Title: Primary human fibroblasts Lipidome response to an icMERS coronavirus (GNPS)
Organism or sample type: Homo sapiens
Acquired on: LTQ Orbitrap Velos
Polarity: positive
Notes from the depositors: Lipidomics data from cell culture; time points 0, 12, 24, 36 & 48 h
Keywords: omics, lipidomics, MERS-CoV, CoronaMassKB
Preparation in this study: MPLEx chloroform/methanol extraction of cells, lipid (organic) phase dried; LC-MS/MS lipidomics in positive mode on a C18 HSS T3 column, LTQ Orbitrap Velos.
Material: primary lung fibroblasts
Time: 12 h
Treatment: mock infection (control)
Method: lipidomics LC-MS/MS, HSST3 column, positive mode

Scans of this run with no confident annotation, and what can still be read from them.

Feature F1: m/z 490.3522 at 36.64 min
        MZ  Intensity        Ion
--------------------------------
  472.4603       0.16
  472.3696       0.13
  378.2962       1.00 C23H40NO3+ (C6H8O2 lost)
  378.1937       0.13
  321.7137       0.08
  207.1388       0.10 C13H19O2+
  123.1164       0.13   C9H15+
  109.1012       0.22   C8H13+
   97.0650       0.09   C6H9O+
   95.0854       0.13   C7H11+
Annotation: Best ion formula, uncertain: C29H48NO5+.

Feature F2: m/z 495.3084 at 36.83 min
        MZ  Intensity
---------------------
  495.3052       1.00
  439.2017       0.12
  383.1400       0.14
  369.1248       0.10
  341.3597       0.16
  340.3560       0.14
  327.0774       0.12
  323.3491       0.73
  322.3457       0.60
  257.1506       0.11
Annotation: No confident formula. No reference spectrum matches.

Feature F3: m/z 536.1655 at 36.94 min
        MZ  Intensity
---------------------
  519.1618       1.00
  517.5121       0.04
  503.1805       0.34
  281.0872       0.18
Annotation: Reads as siloxane background ion. A better scan would help confirm this.

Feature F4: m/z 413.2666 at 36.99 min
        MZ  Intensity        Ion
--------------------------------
  413.2651       1.00 precursor
  313.2915       0.03
  312.2890       0.14
  301.1403       0.44 C16H22NaO4+ (C8H16 lost)
  272.2582       0.04
  189.0153       0.10 C8H6NaO4+
  171.0048       0.05
  129.0543       0.12  C6H9O3+
  111.0439       0.03  C6H7O2+
  109.1010       0.03   C8H13+
Annotation: [M+Na]+ of C24H38O4; a weak lead is Dioctyl Phthalate, CCCCCCCCOC(=O)c1ccccc1C(=O)OCCCCCCCC or something close to it.
Structure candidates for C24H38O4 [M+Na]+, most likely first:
- Dioctyl Phthalate, CCCCCCCCOC(=O)c1ccccc1C(=O)OCCCCCCCC (56%)
- Diisooctyl phthalate, CC(C)CCCCCOC(=O)c1ccccc1C(=O)OCCCCCC(C)C (7%)
- CCCCCCC(C)OC(=O)c1ccccc1C(=O)OC(C)CCCCCC (3%)
- none of these (34%)

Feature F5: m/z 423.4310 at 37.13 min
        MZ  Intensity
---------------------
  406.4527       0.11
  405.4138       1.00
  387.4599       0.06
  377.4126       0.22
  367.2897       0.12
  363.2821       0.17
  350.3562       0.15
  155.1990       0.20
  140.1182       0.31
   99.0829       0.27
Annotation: Best ion formula, uncertain: C27H55N2O+. A better scan would help confirm this. Some main peaks are unassigned, so the spectrum may be mixed.

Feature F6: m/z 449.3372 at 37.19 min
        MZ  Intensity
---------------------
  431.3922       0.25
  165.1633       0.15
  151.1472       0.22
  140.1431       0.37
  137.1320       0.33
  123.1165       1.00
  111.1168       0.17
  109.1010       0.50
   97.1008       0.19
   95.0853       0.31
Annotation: Small ions: 165.1633 C12H21+, 140.1431 C9H18N+, 137.1320 C10H17+, 123.1165 C9H15+, 111.1168 C8H15+, 109.1010 C8H13+, 97.1008 C7H13+, 95.0853 C7H11+. Formula candidates: C26H45N2O4+, score 0.46. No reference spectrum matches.

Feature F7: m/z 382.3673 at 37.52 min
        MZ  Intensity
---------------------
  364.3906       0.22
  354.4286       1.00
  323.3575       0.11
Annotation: Best ion formula, uncertain: C24H48NO2+. Some main peaks are unassigned, so the spectrum may be mixed.

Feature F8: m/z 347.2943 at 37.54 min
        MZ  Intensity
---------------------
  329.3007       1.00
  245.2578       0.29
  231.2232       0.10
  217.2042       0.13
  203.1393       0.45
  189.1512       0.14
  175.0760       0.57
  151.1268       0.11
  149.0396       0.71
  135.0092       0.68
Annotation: Ion formula C23H39O2+; adduct and structure open. A better scan would help confirm this.

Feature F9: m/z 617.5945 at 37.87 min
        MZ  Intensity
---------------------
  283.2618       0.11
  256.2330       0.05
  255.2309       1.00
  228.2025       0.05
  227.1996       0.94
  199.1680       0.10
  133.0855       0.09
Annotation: Formula candidates: C40H77N2O2+, score 0.46. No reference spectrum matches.

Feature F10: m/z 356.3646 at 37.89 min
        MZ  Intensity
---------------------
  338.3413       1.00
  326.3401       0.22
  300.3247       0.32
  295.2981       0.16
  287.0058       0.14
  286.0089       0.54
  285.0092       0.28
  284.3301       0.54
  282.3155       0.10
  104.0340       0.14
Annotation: Small ions: 104.0340 C3H6NO3+. No confident formula. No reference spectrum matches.

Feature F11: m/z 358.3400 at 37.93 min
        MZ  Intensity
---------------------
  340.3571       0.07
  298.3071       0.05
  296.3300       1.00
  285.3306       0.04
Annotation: Formula candidates: C20H44N3O2+, score 0.08. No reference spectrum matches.

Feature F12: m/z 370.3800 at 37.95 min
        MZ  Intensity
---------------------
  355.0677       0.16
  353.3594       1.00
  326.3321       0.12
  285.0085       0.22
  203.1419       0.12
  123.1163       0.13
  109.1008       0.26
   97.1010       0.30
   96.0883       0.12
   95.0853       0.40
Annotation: Small ions: 123.1163 C9H15+, 109.1008 C8H13+, 97.1010 C7H13+, 95.0853 C7H11+. No confident formula. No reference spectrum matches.

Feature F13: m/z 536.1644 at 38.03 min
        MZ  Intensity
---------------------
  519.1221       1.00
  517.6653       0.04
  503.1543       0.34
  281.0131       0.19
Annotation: Reads as siloxane background ion. A better scan would help confirm this.

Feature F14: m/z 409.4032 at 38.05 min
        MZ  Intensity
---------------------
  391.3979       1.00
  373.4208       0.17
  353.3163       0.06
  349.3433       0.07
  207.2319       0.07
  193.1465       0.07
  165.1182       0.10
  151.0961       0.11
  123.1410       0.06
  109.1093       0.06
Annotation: Ion formula C27H53O2+; adduct and structure open. A better scan would help confirm this.

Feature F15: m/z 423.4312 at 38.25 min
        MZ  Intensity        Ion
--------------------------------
  423.4292       0.64 precursor
  367.2748       0.12
  350.3410       0.08 C23H44NO+ (C4H11N lost)
  155.1538       0.11 C9H19N2+
  140.1430       0.73  C9H18N+
  140.1066       0.57 C8H14NO+
  123.1165       0.29   C9H15+
  109.1009       0.08   C8H13+
   99.0915       1.00 C5H11N2+
   98.0963       0.08  C6H12N+
Annotation: Ion C27H55N2O+, likely [M+H]+ of C27H54N2O; structure open.
Structure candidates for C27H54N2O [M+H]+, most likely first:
- N-(2,2,6,6-tetramethylpiperidin-4-yl)octadecanamide, CCCCCCCCCCCCCCCCCC(=O)NC1CC(C)(C)NC(C)(C)C1 (37%)
- none of these (63%)

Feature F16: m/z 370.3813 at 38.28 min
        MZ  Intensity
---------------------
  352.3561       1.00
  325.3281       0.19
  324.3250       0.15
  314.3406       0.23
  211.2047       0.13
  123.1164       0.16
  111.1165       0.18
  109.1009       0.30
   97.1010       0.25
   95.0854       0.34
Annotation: Small ions: 123.1164 C9H15+, 111.1165 C8H15+, 109.1009 C8H13+, 97.1010 C7H13+, 95.0854 C7H11+. No confident formula. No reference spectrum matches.

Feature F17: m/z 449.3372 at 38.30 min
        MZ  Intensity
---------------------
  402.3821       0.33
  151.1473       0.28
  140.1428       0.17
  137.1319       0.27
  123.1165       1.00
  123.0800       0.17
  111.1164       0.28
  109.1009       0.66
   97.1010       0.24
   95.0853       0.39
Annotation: Small ions: 140.1428 C9H18N+, 137.1319 C10H17+, 123.1165 C9H15+, 111.1164 C8H15+, 109.1009 C8H13+, 97.1010 C7H13+, 95.0853 C7H11+. Formula candidates: C26H45N2O4+, score 0.31. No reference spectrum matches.

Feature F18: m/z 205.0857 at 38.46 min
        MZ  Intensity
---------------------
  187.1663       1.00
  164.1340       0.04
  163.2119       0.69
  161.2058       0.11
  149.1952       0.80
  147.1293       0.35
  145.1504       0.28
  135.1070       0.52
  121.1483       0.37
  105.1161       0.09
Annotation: Ion formula C12H13O3+; adduct and structure open. A better scan would help confirm this. Some main peaks are unassigned, so the spectrum may be mixed.

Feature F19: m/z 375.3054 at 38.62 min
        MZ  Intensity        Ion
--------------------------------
  375.3025       1.00 precursor
  360.2802       0.06
  319.2410       0.07 C24H31+ (C4H8 lost)
  263.1786       0.25 C20H23+ (C8H16 lost)
  207.1161       0.68 C16H15+ (C12H24 lost)
Annotation: Best ion formula, uncertain: C28H39+.

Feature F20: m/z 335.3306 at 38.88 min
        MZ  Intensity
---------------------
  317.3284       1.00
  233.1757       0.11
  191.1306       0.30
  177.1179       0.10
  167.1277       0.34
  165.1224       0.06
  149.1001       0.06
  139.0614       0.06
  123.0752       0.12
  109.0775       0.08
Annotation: Ion formula C23H43O+; adduct and structure open. A better scan would help confirm this. Some main peaks are unassigned, so the spectrum may be mixed.

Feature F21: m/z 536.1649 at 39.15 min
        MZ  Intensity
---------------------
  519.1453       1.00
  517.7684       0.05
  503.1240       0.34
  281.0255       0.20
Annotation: Reads as siloxane background ion. A better scan would help confirm this.

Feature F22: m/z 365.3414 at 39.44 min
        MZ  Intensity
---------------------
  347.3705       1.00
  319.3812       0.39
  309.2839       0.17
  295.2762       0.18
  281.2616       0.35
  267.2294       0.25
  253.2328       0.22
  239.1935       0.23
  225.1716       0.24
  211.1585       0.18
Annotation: Ion formula C24H45O2+; adduct and structure open. A better scan would help confirm this. Some main peaks are unassigned, so the spectrum may be mixed.

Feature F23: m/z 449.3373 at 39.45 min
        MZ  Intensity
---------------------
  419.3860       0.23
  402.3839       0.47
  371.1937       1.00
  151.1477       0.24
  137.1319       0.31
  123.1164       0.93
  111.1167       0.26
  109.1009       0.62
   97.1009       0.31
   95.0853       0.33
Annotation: Small ions: 151.1477 C11H19+, 137.1319 C10H17+, 123.1164 C9H15+, 111.1167 C8H15+, 109.1009 C8H13+, 97.1009 C7H13+, 95.0853 C7H11+. No confident formula. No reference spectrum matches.

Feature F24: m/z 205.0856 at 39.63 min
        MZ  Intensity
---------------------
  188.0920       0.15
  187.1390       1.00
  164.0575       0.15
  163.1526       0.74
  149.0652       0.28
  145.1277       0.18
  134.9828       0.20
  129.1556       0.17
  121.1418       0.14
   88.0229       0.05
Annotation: Ion formula C12H13O3+; adduct and structure open. A better scan would help confirm this. Some main peaks are unassigned, so the spectrum may be mixed.

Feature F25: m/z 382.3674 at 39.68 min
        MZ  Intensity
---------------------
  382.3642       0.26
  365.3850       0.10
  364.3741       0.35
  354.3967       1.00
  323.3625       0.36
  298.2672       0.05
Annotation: Ion formula C24H48NO2+; adduct and structure open. A better scan would help confirm this. Some main peaks are unassigned, so the spectrum may be mixed.

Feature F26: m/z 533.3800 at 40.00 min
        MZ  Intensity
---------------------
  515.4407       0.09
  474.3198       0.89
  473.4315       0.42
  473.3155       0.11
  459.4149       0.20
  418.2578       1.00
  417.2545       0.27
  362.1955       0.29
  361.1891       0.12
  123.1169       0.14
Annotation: Small ions: 123.1169 C9H15+. No confident formula. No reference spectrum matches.

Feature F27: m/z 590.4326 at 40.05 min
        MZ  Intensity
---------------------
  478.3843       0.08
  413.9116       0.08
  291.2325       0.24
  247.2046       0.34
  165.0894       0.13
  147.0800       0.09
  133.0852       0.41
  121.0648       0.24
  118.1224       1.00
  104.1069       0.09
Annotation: Small ions: 118.1224 C6H16NO+, 104.1069 C5H14NO+. No confident formula. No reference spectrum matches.

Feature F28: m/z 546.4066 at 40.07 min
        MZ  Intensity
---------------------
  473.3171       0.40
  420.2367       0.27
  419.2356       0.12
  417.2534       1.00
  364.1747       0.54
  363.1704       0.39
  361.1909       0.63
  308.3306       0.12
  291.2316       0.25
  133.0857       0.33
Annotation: No confident formula. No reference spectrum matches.

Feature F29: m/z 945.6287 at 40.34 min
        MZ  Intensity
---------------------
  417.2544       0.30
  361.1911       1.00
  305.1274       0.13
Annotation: Best ion formula, uncertain: C58H91O6P2+.
Structure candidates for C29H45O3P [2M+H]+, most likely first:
- bis(2,4-ditert-butylphenyl) methyl phosphite, COP(Oc1ccc(C(C)(C)C)cc1C(C)(C)C)Oc1ccc(C(C)(C)C)cc1C(C)(C)C (29%)
- CC(C)(C)c1ccc(OP(C)(=O)Oc2ccc(C(C)(C)C)cc2C(C)(C)C)c(C(C)(C)C)c1 (11%)
- none of these (60%)

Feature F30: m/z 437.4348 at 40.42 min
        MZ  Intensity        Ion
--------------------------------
  191.1789       0.19  C14H23+
  165.1633       0.23  C12H21+
  151.1477       0.66  C11H19+
  137.1322       0.51  C10H17+
  125.1322       0.33   C9H17+
  123.1166       0.74   C9H15+
  111.1167       0.81   C8H15+
  109.1010       1.00   C8H13+
   97.1011       0.72   C7H13+
   95.0855       0.45   C7H11+
Annotation: Ion C29H57O2+, likely [M+H]+ of C29H56O2; structure open.

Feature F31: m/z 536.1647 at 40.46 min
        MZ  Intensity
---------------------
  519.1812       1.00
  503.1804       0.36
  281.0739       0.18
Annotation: Reads as siloxane background ion. A better scan would help confirm this.

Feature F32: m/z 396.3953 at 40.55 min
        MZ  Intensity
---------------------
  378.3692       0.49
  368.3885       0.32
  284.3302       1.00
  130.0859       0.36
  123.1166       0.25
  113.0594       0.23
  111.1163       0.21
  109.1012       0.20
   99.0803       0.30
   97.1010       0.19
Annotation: Small ions: 123.1166 C9H15+, 111.1163 C8H15+, 109.1012 C8H13+, 97.1010 C7H13+. No confident formula. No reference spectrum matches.

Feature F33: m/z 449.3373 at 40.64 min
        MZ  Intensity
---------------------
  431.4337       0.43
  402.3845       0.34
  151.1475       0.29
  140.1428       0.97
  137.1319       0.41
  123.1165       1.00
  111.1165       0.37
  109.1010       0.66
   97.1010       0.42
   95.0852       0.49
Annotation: Small ions: 151.1475 C11H19+, 140.1428 C9H18N+, 137.1319 C10H17+, 123.1165 C9H15+, 111.1165 C8H15+, 109.1010 C8H13+, 97.1010 C7H13+, 95.0852 C7H11+. Formula candidates: C26H45N2O4+, score 0.40. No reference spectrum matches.

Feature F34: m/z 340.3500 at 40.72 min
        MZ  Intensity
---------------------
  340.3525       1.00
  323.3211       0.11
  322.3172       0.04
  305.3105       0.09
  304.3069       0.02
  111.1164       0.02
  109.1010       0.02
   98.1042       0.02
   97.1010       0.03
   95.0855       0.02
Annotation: Small ions: 111.1164 C8H15+, 109.1010 C8H13+, 97.1010 C7H13+, 95.0855 C7H11+. No confident formula. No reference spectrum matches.
